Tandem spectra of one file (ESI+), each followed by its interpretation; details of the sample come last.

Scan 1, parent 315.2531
- Large [over 10%]: 185.1170 [C10H17O3+ (C8H18O lost)]	203.1274 [C10H19O4+ (C8H16 lost)]	259.1898 [C14H27O4+ (C4H8 lost)]
- Small [up to 10%]: 139.1116	241.1792
Best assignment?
[M+H]+ of C18H34O4, probably Dibutyl sebacate, CCCCOC(=O)CCCCCCCCC(=O)OCCCC. Class: Fatty Acyls. Confidence 0.87. Eluted at 30.2 min.
Possible structures for C18H34O4 [M+H]+ (probability): Dibutyl sebacate, CCCCOC(=O)CCCCCCCCC(=O)OCCCC, p=0.87; none of these, p=0.13

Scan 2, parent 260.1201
- Large [over 10%]: 169.0884 [C12H11N+•]	204.0571 [C12H11ClN+ (C4H8 lost)]	205.0604
- Small [up to 10%]: 83.9855	129.0546	131.1326	140.9221	175.1118	199.1570	204.1387	212.0117	236.0012	241.1944	248.0642	249.7389	252.0583	253.9266	256.1819	256.2367	256.2528
Annotation?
Tentative composition C16H19ClN+. Confidence 0.73. Eluted at 28.8 min.

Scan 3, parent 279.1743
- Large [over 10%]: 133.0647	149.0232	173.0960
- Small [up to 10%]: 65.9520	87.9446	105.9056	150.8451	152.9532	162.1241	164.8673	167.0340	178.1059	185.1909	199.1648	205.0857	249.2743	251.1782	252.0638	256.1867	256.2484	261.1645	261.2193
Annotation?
Formula candidates: C12H27N2O3S+ (score 0.38, explains 39%). Eluted at 29.2 min.

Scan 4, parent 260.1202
- Large [over 10%]: 169.0885 [C12H11N+•]	175.1116	204.0572 [C12H11ClN+ (C4H8 lost)]	205.0607
- Small [up to 10%]: 176.1156	204.1385	241.1950
Identity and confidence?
C16H19ClN+; most likely C16H18ClN as [M+H]+. No structure assigned. Confidence 0.71. Eluted at 28.5 min.

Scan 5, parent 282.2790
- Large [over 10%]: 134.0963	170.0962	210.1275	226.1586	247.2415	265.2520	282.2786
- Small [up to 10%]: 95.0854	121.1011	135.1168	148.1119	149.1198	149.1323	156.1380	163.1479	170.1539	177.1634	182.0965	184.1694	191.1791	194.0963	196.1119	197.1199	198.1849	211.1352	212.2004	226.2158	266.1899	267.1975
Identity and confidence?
Ion formula C18H36NO+; adduct and structure open. Eluted at 30.7 min.

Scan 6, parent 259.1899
- Large [over 10%]: 185.1168 [C10H17O3+ (C4H10O lost)]	203.1275 [C10H19O4+ (C4H8 lost)]	259.1898 [C14H27O4+ precursor]
- Small [up to 10%]: 61.0592	71.9511	111.8394	111.9939	128.0496	221.0861	224.9301	228.8886	236.1653	252.0537	253.8472	256.1200
Annotation?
C14H27O4+; most likely C14H26O4 as [M+H]+. No structure assigned. A better scan would help confirm this. Confidence 0.78. Eluted at 30.5 min.
Possible structures for C14H26O4 [M+H]+ (probability): dibutyladipate, CCCCOC(=O)CCCCC(=O)OCCCC, p=0.07; Diisobutyl adipate, CC(C)COC(=O)CCCCC(=O)OCC(C)C, p=0.03; 10-butoxy-10-oxodecanoic acid, CCCCOC(=O)CCCCCCCCC(=O)O (in silico), p=0.03; none of these, p=0.87

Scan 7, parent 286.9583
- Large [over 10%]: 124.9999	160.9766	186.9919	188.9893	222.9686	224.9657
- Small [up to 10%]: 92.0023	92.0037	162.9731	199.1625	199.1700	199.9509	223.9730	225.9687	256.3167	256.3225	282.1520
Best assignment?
Reads as inorganic or metal-containing ion. Confidence 0.80. Eluted at 29.6 min.

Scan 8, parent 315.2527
- Large [over 10%]: 185.1170 [C10H17O3+ (C8H18O lost)]	203.1274 [C10H19O4+ (C8H16 lost)]	259.1899 [C14H27O4+ (C4H8 lost)]
- Small [up to 10%]: 139.1117	241.1792
Which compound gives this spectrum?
[M+H]+ of C18H34O4, probably Dibutyl sebacate, CCCCOC(=O)CCCCCCCCC(=O)OCCCC. Class: Fatty Acyls. Confidence 0.87. Eluted at 30.4 min.
Possible structures for C18H34O4 [M+H]+ (probability): Dibutyl sebacate, CCCCOC(=O)CCCCCCCCC(=O)OCCCC, p=0.87; none of these, p=0.13

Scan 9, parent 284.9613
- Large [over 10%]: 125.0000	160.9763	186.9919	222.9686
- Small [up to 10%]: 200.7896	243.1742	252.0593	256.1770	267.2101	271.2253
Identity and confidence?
Tentative composition C6H13Cl3O4P+. This spectrum alone may not be enough to confirm it. Confidence 0.82. Eluted at 28.6 min.
Possible structures for C6H12Cl3O4P [M+H]+ (probability): Tris(2-chloroethyl) phosphate, O=P(OCCCl)(OCCCl)OCCCl, p=0.51; none of these, p=0.49

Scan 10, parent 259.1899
- Large [over 10%]: 185.1168 [C10H17O3+ (C4H10O lost)]	203.1275 [C10H19O4+ (C4H8 lost)]	259.1899 [C14H27O4+ precursor]
- Small [up to 10%]: 71.0291	105.9493	113.0075	125.9948	166.9236	167.1067	199.1619	201.0589	206.9125	246.8655	252.0654
What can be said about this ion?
C14H27O4+; most likely C14H26O4 as [M+H]+. No structure assigned. A better scan would help confirm this. Confidence 0.79. Eluted at 30.4 min.
Possible structures for C14H26O4 [M+H]+ (probability): dibutyladipate, CCCCOC(=O)CCCCC(=O)OCCCC, p=0.08; Diisobutyl adipate, CC(C)COC(=O)CCCCC(=O)OCC(C)C, p=0.04; 10-butoxy-10-oxodecanoic acid, CCCCOC(=O)CCCCCCCCC(=O)O (in silico), p=0.03; none of these, p=0.85

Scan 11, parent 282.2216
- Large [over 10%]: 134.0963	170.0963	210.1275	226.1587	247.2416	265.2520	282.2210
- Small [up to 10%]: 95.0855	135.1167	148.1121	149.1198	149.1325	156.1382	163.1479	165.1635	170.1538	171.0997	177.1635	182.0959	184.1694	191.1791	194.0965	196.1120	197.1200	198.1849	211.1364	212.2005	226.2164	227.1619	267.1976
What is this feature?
C20H28N+; most likely C20H27N as [M+H]+. No structure assigned. Eluted at 30.7 min.

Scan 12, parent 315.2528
- Large [over 10%]: 185.1171 [C10H17O3+ (C8H18O lost)]	203.1274 [C10H19O4+ (C8H16 lost)]	259.1899 [C14H27O4+ (C4H8 lost)]
- Small [up to 10%]: 139.1116	241.1793
What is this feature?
[M+H]+ of C18H34O4, probably Dibutyl sebacate, CCCCOC(=O)CCCCCCCCC(=O)OCCCC. Class: Fatty Acyls. Confidence 0.87. Eluted at 30.5 min.
Possible structures for C18H34O4 [M+H]+ (probability): Dibutyl sebacate, CCCCOC(=O)CCCCCCCCC(=O)OCCCC, p=0.87; none of these, p=0.13

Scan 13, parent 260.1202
- Large [over 10%]: 169.0885 [C12H11N+•]	204.0572 [C12H11ClN+ (C4H8 lost)]	205.0605
- Small [up to 10%]: 175.1120	182.0728	204.1381	241.1945	260.1184 [C16H19ClN+ precursor]
What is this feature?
C16H19ClN+; most likely C16H18ClN as [M+H]+. No structure assigned. Confidence 0.70. Eluted at 28.6 min.

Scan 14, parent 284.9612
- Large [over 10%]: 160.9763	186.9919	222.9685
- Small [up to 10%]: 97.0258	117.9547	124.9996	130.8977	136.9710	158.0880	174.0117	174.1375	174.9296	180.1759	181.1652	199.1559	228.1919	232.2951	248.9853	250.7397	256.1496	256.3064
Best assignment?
Tentative composition C6H13Cl3O4P+. This spectrum alone may not be enough to confirm it. Confidence 0.82. Eluted at 29.5 min.
Possible structures for C6H12Cl3O4P [M+H]+ (probability): Tris(2-chloroethyl) phosphate, O=P(OCCCl)(OCCCl)OCCCl, p=0.51; none of these, p=0.49

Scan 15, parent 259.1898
- Large [over 10%]: 185.1170 [C10H17O3+ (C4H10O lost)]	203.1275 [C10H19O4+ (C4H8 lost)]	259.1899 [C14H27O4+ precursor]
- Small [up to 10%]: 60.0699	69.1019	92.0407	104.8565	136.0376	138.0878	138.9701	166.0939	167.1062	212.7880	219.9022	233.7768	241.1790 [C14H25O3+ (H2O lost)]	256.0777	256.0903	256.1934	256.2187	256.2657
Annotation?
C14H27O4+; most likely C14H26O4 as [M+H]+. No structure assigned. A better scan would help confirm this. Confidence 0.79. Eluted at 30.2 min.
Possible structures for C14H26O4 [M+H]+ (probability): dibutyladipate, CCCCOC(=O)CCCCC(=O)OCCCC, p=0.08; Diisobutyl adipate, CC(C)COC(=O)CCCCC(=O)OCC(C)C, p=0.04; 10-butoxy-10-oxodecanoic acid, CCCCOC(=O)CCCCCCCCC(=O)O (in silico), p=0.03; none of these, p=0.85

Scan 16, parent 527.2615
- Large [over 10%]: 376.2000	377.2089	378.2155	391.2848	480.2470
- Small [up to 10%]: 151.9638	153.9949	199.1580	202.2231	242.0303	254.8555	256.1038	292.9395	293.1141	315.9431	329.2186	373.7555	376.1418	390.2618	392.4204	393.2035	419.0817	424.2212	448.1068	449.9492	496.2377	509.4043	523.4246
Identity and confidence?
Formula candidates: C28H40NaO8+ (score 0.19, explains 61%). Eluted at 29.6 min.

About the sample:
Acquired on: LTQ Orbitrap
Run type: blank
Study: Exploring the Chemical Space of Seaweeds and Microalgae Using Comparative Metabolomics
